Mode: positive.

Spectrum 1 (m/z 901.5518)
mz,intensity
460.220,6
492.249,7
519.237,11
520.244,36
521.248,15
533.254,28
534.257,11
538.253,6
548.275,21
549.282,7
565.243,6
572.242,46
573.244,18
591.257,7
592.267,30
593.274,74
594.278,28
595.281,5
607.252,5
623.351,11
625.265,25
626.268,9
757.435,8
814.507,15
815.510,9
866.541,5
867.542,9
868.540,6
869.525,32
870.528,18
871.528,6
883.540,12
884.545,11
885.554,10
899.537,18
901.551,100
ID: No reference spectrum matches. Formula: undetermined. Neutral losses: H2O to 883.540, CH4O to 869.525. Retention time: 7.5 min.

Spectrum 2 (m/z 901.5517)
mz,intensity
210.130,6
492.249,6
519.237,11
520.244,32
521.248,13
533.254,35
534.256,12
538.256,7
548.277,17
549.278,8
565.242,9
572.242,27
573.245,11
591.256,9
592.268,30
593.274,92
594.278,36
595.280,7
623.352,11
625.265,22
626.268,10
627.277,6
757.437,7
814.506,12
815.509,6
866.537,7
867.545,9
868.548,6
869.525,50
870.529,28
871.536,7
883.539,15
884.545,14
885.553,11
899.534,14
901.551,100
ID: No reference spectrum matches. Formula: undetermined. Neutral losses: H2O to 883.539, CH4O to 869.525. Retention time: 7.5 min.

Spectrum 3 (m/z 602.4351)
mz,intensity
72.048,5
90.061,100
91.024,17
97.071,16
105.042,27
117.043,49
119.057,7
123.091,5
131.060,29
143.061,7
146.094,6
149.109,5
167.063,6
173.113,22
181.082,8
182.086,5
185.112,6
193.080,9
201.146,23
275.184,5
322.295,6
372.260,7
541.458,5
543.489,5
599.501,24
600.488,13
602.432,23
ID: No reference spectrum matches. Formula: undetermined. Fragments with one fitting formula: 143.061 C9H7N2+, 131.060 C8H7N2+, 123.091 C7H11N2+. Retention time: 7.6 min.

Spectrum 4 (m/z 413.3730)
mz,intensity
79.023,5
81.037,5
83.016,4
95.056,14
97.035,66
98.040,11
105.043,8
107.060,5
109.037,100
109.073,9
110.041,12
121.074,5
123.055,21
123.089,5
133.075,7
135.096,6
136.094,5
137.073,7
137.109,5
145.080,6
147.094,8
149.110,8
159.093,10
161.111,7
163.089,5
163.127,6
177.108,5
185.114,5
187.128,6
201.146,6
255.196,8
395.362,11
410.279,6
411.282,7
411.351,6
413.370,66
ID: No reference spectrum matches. Formula: undetermined. Neutral losses: H2O to 395.362. Fragments with one fitting formula: 133.075 C8H9N2+, 123.055 C6H7N2O+. Retention time: 7.6 min.

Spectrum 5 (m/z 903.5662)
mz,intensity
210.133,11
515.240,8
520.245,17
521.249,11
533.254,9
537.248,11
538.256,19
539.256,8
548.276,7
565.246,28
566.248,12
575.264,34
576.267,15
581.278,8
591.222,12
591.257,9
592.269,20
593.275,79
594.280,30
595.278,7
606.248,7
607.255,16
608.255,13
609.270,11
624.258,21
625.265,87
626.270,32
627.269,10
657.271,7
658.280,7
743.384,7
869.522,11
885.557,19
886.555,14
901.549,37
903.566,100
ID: Tentative composition C55H75N4O7+. This spectrum alone may not be enough to confirm it. Confidence 0.52. Retention time: 7.6 min.
Peaks: 210.133: C8H20NO5+; 520.245: C29H34N3O6+; 537.248: C32H33N4O4+; 538.256: C29H36N3O7+; 539.256: C33H35N2O5+; 548.276: C31H38N3O6+; 565.246: C33H33N4O5+; 575.264: C35H35N4O4+; 591.222: C34H31N4O6+; 592.269: C37H38NO6+; 593.275: C35H37N4O5+; 606.248: C37H36NO7+; 607.255: C35H35N4O6+; 609.270: C35H37N4O6+; 624.258: C35H36N4O7+•; 625.265: C35H37N4O7+; 869.522: C54H69N4O6+ (loss of CH6O); 903.566: precursor

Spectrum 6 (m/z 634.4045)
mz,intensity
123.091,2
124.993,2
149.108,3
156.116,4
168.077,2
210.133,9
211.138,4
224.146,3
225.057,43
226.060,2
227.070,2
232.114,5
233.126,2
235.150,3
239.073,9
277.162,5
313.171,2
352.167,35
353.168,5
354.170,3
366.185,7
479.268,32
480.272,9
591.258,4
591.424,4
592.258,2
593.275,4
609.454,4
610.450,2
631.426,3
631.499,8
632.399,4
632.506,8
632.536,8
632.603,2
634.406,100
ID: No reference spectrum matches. Formula: undetermined. Fragments with one fitting formula: 168.077 C7H10N3O2+, 149.108 C9H13N2+. Retention time: 7.8 min.

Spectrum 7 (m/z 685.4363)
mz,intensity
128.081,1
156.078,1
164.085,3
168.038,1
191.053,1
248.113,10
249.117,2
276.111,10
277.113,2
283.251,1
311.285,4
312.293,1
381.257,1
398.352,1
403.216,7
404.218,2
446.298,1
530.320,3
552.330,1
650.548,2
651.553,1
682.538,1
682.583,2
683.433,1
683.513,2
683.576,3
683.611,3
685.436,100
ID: Composition C42H63NaO4P+; not identified further. Another ion of the same compound would help confirm this. Retention time: 7.9 min.

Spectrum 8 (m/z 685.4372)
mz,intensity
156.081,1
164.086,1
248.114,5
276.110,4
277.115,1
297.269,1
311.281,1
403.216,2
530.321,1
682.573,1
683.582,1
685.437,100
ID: Tentative composition C42H63NaO4P+. Another ion of the same compound would help confirm this. Retention time: 7.9 min.

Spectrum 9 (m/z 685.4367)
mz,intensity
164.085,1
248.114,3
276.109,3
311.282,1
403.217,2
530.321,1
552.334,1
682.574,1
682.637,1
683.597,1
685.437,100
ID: Tentative composition C42H63NaO4P+. Another ion of the same compound would help confirm this. Retention time: 8.0 min.

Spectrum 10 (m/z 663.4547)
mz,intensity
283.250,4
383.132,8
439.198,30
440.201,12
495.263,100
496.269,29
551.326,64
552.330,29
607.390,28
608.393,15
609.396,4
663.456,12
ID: Composition C42H64O4P+; not identified further. This scan alone may not settle the call. Retention time: 8.0 min.

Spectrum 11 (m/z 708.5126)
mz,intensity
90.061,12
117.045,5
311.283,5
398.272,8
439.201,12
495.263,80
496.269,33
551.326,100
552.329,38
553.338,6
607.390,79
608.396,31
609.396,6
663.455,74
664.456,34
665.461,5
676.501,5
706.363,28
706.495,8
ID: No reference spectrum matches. Formula: undetermined. Neutral losses: C2H7N to 663.455. Fragments with one fitting formula: 117.045 C7H5N2+. Retention time: 8.0 min.

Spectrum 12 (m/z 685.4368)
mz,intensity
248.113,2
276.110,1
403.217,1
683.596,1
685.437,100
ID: Tentative composition C42H63NaO4P+. Another ion of the same compound would help confirm this. Retention time: 8.0 min.

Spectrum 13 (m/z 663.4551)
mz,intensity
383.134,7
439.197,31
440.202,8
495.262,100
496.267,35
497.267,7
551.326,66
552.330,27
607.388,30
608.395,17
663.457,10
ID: Composition C42H64O4P+; not identified further. This scan alone may not settle the call. Retention time: 8.0 min.

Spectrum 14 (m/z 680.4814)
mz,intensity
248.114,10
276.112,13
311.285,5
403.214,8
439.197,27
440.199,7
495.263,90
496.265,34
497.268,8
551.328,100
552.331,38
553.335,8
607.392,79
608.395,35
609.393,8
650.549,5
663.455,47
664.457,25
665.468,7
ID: Likely Tris(2,4-di-tert-butylphenyl)phosphate, CC(C)(C)c1ccc(OP(=O)(Oc2ccc(C(C)(C)C)cc2C(C)(C)C)Oc2ccc(C(C)(C)C)cc2C(C)(C)C)c(C(C)(C)C)c1 (C42H63O4P, [M+NH4]+). Retention time: 8.0 min.

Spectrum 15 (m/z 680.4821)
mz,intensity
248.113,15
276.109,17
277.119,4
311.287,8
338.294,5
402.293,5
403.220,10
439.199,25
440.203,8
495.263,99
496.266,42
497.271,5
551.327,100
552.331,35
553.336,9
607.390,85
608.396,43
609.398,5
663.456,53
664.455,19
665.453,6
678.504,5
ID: Likely Tris(2,4-di-tert-butylphenyl)phosphate, CC(C)(C)c1ccc(OP(=O)(Oc2ccc(C(C)(C)C)cc2C(C)(C)C)Oc2ccc(C(C)(C)C)cc2C(C)(C)C)c(C(C)(C)C)c1 (C42H63O4P, [M+NH4]+). Retention time: 8.1 min.

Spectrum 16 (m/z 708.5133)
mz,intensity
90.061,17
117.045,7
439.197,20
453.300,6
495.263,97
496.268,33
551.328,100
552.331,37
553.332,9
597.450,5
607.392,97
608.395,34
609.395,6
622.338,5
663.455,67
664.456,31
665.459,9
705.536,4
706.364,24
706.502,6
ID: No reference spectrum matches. Formula: undetermined. Neutral losses: C2H7N to 663.455. Fragments with one fitting formula: 117.045 C7H5N2+. Retention time: 8.1 min.

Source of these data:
Organism or sample type: Moorena bouillonii
Instrument: impact HD
Study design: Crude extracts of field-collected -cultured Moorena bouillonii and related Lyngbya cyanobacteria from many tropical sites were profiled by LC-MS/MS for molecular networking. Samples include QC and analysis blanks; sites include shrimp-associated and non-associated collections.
Sample: setting: Guam; latitude and longitude as deposited: 13.65 N, 144.85 E; material: cyanobacterial biomass; extract: dichloromethane-methanol (2:1); shrimp association: shrimp
Title: Moorena bouillonii extracts
